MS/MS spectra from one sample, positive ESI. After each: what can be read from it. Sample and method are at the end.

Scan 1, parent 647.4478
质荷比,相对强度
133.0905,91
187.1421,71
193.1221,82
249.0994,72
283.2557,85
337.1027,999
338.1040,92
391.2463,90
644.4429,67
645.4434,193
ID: Ion formula probably C36H64NaO8+. The call may need more than this one scan. Elutes at 10.3 min.

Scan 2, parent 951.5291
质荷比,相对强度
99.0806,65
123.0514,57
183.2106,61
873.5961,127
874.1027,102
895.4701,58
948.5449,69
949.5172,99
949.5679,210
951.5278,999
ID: Mass differences fit C4H8 to 895.4701. Low-mass fragments fit 99.0806 C6H11O+. Elutes at 10.5 min.

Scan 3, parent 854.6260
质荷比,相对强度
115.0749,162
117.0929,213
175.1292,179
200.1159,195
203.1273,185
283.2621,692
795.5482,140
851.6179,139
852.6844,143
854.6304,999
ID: No annotation. Elutes at 10.6 min.

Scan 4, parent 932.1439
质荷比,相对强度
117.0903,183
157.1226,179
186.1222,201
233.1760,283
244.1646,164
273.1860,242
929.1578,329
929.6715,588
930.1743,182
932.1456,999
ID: Low-mass fragments fit 157.1226 C9H17O2+. Elutes at 11.1 min.

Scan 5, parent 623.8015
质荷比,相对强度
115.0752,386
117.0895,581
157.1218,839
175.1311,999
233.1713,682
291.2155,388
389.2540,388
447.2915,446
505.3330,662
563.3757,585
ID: Low-mass fragments fit 157.1218 C9H17O2+, 115.0752 C6H11O2+. Elutes at 11.2 min.

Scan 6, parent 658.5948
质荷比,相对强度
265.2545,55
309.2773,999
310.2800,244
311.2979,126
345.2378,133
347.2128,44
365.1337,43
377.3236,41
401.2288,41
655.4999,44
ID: Candidate ion formulas, none certain: C39H80NO6+ (score 0.15, explains 30%). Elutes at 11.2 min.

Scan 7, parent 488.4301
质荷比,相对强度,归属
89.0238,999,C3H5O3+
99.0069,227,C4H3O3+
107.0324,157,
117.0173,171,C4H5O4+
135.0298,239,
240.2726,115,
269.1477,85,
381.2682,120,
394.4410,83,
485.3905,67,
ID: C28H58NO5+; most likely C28H54O5 as [M+NH4]+. No structure assigned. Another ion of the same compound would help confirm this. Elutes at 11.2 min.

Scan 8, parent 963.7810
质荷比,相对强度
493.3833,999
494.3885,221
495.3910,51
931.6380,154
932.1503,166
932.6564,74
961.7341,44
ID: Ion formula probably C56H108NaO10+. Another ion of the same compound would help confirm this. Elutes at 11.2 min.

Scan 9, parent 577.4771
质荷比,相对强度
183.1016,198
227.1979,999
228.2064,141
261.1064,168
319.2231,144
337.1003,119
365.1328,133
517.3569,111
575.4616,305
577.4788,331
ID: Unassigned. Elutes at 11.5 min.

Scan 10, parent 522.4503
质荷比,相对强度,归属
91.0548,252,C7H7+
99.0443,404,C5H7O2+
105.0690,365,C8H9+
131.0884,207,
133.1014,999,C10H13+
134.1040,448,
147.1163,423,C11H15+
157.1007,363,C12H13+
175.1104,881,C12H15O+
193.1191,486,
ID: Ion formula probably C32H60NO4+. This scan alone may not settle the call. Elutes at 11.5 min.

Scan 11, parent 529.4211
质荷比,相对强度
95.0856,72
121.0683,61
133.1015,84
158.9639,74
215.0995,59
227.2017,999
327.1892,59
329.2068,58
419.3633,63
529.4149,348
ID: Low-mass fragments fit 133.1015 C10H13+, 95.0856 C7H11+. Elutes at 11.7 min.

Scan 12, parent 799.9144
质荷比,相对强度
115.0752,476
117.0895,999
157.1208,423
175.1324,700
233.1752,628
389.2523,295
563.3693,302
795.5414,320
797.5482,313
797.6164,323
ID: Low-mass fragments fit 115.0752 C6H11O2+. Elutes at 11.8 min.

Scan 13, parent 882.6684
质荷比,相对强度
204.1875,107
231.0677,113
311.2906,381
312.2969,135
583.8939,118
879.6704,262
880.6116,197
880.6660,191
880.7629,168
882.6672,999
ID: Unknown. Elutes at 12.2 min.

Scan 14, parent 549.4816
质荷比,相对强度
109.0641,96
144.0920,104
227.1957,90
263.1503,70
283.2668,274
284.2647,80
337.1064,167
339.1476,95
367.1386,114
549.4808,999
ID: Ion formula probably C33H66NaO4+. Another ion of the same compound would help confirm this. Elutes at 12.4 min.

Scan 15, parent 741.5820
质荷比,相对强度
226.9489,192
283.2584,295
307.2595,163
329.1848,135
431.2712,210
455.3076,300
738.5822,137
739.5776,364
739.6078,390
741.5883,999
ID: No confident match or formula. Elutes at 12.4 min.

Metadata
Organism or sample type: Homo sapiens
Instrument: maXis
Study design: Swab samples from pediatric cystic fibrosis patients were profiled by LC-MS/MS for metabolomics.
Run details: clinical group: pediatric cystic fibrosis; method: maXis LC-MS/MS
Title: Pediatric CF samples
